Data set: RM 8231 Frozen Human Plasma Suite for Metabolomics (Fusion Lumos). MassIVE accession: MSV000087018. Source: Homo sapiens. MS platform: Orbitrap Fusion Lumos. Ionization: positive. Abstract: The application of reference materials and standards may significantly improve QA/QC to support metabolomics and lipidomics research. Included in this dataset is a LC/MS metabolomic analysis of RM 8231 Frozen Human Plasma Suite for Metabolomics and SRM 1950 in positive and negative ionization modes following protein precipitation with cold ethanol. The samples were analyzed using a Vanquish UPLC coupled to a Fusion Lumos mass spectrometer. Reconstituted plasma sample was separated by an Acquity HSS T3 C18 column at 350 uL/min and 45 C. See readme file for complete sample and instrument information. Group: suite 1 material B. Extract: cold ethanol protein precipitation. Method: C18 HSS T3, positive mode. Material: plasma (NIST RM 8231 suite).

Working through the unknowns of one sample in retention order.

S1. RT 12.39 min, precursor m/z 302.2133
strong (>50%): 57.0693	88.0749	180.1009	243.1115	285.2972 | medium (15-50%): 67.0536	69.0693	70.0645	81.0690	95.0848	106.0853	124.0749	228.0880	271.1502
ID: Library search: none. No formula scored well. Fragments with one fitting formula: 106.0853 C4H12NO2+, 95.0848 C7H11+, 88.0749 C4H10NO+, 81.0690 C6H9+, 70.0645 C4H8N+, 69.0693 C5H9+, 67.0536 C5H7+, 57.0693 C4H9+. Possible markers: 70.0645 (proline immonium).

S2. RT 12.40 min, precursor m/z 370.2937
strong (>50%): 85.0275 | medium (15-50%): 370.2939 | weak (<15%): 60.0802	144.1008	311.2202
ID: Ion C21H40NO4+, likely [M]+ of C21H40NO4; structure open. Class: Fatty Acyls.
Annotated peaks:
- m/z 60.0802 C3H10N+
- m/z 85.0275 C4H5O2+
- m/z 311.2202 C18H31O4+ loss of C3H9N
- m/z 370.2939 C21H40NO4+ (precursor)

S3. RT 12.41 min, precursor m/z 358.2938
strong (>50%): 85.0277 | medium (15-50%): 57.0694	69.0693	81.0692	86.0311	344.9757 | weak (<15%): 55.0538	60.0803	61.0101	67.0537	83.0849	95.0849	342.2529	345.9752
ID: Tentative composition C20H40NO4+.
Annotated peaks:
- m/z 55.0538 C4H7+
- m/z 57.0694 C4H9+
- m/z 60.0803 C3H10N+
- m/z 67.0537 C5H7+
- m/z 69.0693 C5H9+
- m/z 81.0692 C6H9+
- m/z 83.0849 C6H11+
- m/z 85.0277 C4H5O2+
- m/z 95.0849 C7H11+

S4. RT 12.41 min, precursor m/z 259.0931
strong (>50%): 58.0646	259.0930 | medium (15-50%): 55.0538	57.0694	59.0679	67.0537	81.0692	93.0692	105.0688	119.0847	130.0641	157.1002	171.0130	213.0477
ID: Ion C13H16NaO4+, likely [M+Na]+ of C13H16O4; structure open.
Annotated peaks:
- m/z 55.0538 C4H7+
- m/z 57.0694 C4H9+
- m/z 67.0537 C5H7+
- m/z 81.0692 C6H9+
- m/z 93.0692 C7H9+
- m/z 105.0688 C8H9+
- m/z 119.0847 C9H11+
- m/z 157.1002 C12H13+
- m/z 259.0930 C13H16NaO4+ (precursor)

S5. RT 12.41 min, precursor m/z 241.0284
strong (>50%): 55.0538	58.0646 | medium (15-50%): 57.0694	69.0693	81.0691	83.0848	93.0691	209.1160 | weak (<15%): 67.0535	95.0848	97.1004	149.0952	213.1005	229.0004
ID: Ion formula C12H10NaO2S+; adduct and structure open. This ion alone may not settle the call.

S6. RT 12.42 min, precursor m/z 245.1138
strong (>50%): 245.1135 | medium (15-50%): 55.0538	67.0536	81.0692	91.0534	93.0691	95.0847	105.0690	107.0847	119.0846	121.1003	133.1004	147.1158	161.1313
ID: Ion C13H18NaO3+, likely [M+Na]+ of C13H18O3; structure open.
Annotated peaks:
- m/z 55.0538 C4H7+
- m/z 67.0536 C5H7+
- m/z 81.0692 C6H9+
- m/z 91.0534 C7H7+
- m/z 93.0691 C7H9+
- m/z 95.0847 C7H11+
- m/z 105.0690 C8H9+
- m/z 107.0847 C8H11+
- m/z 119.0846 C9H11+
- m/z 121.1003 C9H13+
- m/z 133.1004 C10H13+
- m/z 147.1158 C11H15+ loss of C2H3NaO3
- m/z 161.1313 C12H17+ loss of CHNaO3
- m/z 245.1135 C13H18NaO3+ (precursor)
Candidates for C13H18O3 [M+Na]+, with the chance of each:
- 2-Hydroxyibuprofen, CC(C(=O)O)c1ccc(CC(C)(C)O)cc1 (0.11)
- CC(C)=CC1(C)C2OC(=O)C1(C)C(=O)C2C (0.05)
- Annuionone B, CC(=O)C=CC1C2(C)COC1(C)CC(=O)C2 (0.04)
- other (0.80)

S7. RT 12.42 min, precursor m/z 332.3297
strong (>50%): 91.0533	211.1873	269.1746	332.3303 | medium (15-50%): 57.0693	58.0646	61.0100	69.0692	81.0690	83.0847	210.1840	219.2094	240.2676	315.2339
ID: Tentative composition C23H42N+.
Annotated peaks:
- m/z 57.0693 C4H9+
- m/z 58.0646 C3H8N+
- m/z 69.0692 C5H9+
- m/z 81.0690 C6H9+
- m/z 83.0847 C6H11+
- m/z 91.0533 C7H7+
- m/z 219.2094 C16H27+
- m/z 240.2676 C16H34N+ loss of C7H8
- m/z 332.3303 C23H42N+ (precursor)
Candidates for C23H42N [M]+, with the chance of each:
- Benzyl-dimethyl-tetradecylammonium, CCCCCCCCCCCCCC[N+](C)(C)Cc1ccccc1 (0.10)
- other (0.90)

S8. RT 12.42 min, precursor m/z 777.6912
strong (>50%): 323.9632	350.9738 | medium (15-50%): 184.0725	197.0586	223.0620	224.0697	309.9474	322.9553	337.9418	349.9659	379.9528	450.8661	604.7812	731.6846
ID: Ion formula C47H94NaO6+; adduct and structure open. Some main peaks are unassigned, so the spectrum may be mixed.

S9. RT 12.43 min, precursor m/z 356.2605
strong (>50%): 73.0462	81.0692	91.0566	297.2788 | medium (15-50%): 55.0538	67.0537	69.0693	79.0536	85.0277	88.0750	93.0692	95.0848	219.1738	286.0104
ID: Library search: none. No formula scored well. Fragments with one fitting formula: 95.0848 C7H11+, 93.0692 C7H9+, 88.0750 C4H10NO+, 85.0277 C4H5O2+, 81.0692 C6H9+, 79.0536 C6H7+, 69.0693 C5H9+, 67.0537 C5H7+, 55.0538 C4H7+.

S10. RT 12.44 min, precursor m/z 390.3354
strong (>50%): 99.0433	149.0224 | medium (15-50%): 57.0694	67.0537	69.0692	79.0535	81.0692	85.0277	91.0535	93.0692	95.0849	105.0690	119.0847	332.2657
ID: Tentative composition C25H44NO2+. This scan alone may not settle the call.
Annotated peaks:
- m/z 57.0694 C4H9+
- m/z 67.0537 C5H7+
- m/z 69.0692 C5H9+
- m/z 79.0535 C6H7+
- m/z 81.0692 C6H9+
- m/z 85.0277 C4H5O2+
- m/z 91.0535 C7H7+
- m/z 93.0692 C7H9+
- m/z 95.0849 C7H11+
- m/z 99.0433 C5H7O2+
- m/z 105.0690 C8H9+
- m/z 119.0847 C9H11+

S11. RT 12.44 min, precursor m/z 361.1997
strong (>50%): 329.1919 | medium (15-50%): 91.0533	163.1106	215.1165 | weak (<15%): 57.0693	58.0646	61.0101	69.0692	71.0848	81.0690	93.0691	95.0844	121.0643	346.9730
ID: Tentative composition C21H29O5+.

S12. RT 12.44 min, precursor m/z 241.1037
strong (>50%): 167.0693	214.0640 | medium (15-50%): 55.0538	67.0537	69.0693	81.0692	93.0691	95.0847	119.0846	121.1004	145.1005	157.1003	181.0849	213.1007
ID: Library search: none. No formula scored well. Fragments with one fitting formula: 167.0693 C9H11O3+, 157.1003 C12H13+, 95.0847 C7H11+, 81.0692 C6H9+, 69.0693 C5H9+, 67.0537 C5H7+, 55.0538 C4H7+.

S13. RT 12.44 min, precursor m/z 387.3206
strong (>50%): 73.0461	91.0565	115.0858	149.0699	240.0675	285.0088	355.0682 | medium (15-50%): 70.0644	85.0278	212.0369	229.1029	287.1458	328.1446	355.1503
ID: Ion formula C21H43N2O4+; adduct and structure open. This scan alone may not settle the call.

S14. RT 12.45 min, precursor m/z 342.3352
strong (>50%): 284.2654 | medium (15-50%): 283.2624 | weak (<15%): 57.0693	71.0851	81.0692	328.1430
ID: Ion formula C21H44NO2+; adduct and structure open. Some main peaks are unassigned, so the spectrum may be mixed.

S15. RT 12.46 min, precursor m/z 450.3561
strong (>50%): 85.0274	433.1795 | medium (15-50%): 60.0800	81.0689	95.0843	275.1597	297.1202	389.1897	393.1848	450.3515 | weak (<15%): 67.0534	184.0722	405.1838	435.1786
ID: Ion formula C27H48NO4+; adduct and structure open.

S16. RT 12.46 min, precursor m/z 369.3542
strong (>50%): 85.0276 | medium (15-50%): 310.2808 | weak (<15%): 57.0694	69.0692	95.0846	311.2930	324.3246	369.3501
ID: Ion C23H46NO2+, likely [M]+ of C23H46NO2; structure open. The selected precursor is its M+1 isotope peak.

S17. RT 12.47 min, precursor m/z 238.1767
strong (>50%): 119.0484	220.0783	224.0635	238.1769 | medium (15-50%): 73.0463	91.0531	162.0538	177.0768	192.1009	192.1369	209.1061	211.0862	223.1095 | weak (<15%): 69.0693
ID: Ion formula C12H25NNaO2+; adduct and structure open. This ion alone may not settle the call.

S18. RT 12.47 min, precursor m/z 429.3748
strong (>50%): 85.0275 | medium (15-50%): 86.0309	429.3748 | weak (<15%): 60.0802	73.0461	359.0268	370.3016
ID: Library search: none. No formula scored well. Fragments with one fitting formula: 85.0275 C4H5O2+, 60.0802 C3H10N+. Possible markers: 85.0275 (the acylcarnitine marker).

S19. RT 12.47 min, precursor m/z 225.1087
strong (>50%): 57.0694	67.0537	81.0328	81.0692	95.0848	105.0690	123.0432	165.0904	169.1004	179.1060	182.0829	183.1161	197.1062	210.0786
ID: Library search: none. No formula scored well. Fragments with one fitting formula: 95.0848 C7H11+, 81.0692 C6H9+, 67.0537 C5H7+, 57.0694 C4H9+.

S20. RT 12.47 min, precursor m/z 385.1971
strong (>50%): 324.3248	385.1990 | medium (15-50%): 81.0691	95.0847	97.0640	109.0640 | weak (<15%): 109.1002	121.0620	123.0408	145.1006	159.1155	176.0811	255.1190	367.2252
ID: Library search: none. No formula scored well. Fragments with one fitting formula: 159.1155 C12H15+, 145.1006 C11H13+, 109.1002 C8H13+, 109.0640 C7H9O+, 97.0640 C6H9O+, 95.0847 C7H11+, 81.0691 C6H9+.

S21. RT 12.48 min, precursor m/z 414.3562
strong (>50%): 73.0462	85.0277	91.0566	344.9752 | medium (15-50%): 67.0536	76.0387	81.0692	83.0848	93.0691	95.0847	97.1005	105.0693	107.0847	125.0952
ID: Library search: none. No formula scored well. Fragments with one fitting formula: 125.0952 C8H13O+, 107.0847 C8H11+, 105.0693 C8H9+, 97.1005 C7H13+, 95.0847 C7H11+, 93.0691 C7H9+, 85.0277 C4H5O2+, 83.0848 C6H11+, 81.0692 C6H9+, 76.0387 C2H6NO2+, 67.0536 C5H7+.

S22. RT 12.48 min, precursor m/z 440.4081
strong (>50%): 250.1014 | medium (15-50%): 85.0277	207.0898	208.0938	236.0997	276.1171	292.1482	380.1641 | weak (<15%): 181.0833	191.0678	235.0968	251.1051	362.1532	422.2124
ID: Tentative composition C27H54NO3+. This scan alone may not settle the call. Some main peaks are unassigned, so the spectrum may be mixed.

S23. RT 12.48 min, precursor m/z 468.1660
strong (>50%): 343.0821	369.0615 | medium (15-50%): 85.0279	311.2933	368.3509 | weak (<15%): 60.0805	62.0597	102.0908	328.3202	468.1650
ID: Tentative composition C21H27N5NaO4S+. This scan alone may not settle the call.

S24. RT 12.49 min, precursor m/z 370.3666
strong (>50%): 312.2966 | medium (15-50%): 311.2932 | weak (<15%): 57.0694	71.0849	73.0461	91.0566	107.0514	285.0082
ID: Tentative composition C23H48NO2+. Some main peaks are unassigned, so the spectrum may be mixed.

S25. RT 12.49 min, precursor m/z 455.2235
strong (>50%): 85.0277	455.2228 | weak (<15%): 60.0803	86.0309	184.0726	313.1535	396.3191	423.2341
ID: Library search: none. No formula scored well. Fragments with one fitting formula: 85.0277 C4H5O2+, 60.0803 C3H10N+. Possible markers: 85.0277 (the acylcarnitine marker).

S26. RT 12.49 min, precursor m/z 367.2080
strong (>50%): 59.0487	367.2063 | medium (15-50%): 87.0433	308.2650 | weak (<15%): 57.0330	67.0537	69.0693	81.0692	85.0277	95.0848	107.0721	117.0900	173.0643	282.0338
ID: Tentative composition C18H32NaO6+. This ion alone may not settle the call.
Annotated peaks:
- m/z 57.0330 C3H5O+
- m/z 59.0487 C3H7O+
- m/z 67.0537 C5H7+
- m/z 69.0693 C5H9+
- m/z 81.0692 C6H9+
- m/z 85.0277 C4H5O2+
- m/z 87.0433 C4H7O2+
- m/z 95.0848 C7H11+
- m/z 117.0900 C6H13O2+
- m/z 367.2063 C18H32NaO6+ (precursor)

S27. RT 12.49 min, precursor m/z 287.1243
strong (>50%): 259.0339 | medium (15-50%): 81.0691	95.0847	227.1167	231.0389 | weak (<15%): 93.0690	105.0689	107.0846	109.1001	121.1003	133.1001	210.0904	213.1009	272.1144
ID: Ion C15H20NaO4+, likely [M+Na]+ of C15H20O4; structure open.

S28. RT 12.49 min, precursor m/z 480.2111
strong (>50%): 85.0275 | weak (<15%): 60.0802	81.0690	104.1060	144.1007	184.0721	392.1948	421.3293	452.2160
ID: Ion C26H30N3O6+, likely [M+H]+ of C26H29N3O6; structure open. This scan alone may not settle the call.
Annotated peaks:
- m/z 60.0802 C3H10N+
- m/z 85.0275 C4H5O2+
- m/z 144.1007 C7H14NO2+
- m/z 452.2160 C25H30N3O5+ loss of CO
Candidates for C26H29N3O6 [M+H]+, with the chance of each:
- C=CC1=C(C)C(=Cc2[nH]c(Cc3[nH]c(C=O)c(C)c3CCC(=O)O)c(CCC(=O)O)c2C)NC1=O (0.16)
- C=CC1=C(C)C(=O)NC1=Cc1[nH]c(Cc2[nH]c(C=O)c(C)c2CCC(=O)O)c(CCC(=O)O)c1C (0.13)
- other (0.71)

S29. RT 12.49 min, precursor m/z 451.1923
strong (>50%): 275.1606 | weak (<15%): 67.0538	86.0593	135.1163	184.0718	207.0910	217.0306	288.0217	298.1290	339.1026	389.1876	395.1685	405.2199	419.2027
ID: Tentative composition C21H32NaO9+.
Annotated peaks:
- m/z 67.0538 C5H7+
- m/z 135.1163 C10H15+
- m/z 217.0306 C6H10NaO7+
- m/z 275.1606 C15H24NaO3+
- m/z 339.1026 C14H20NaO8+
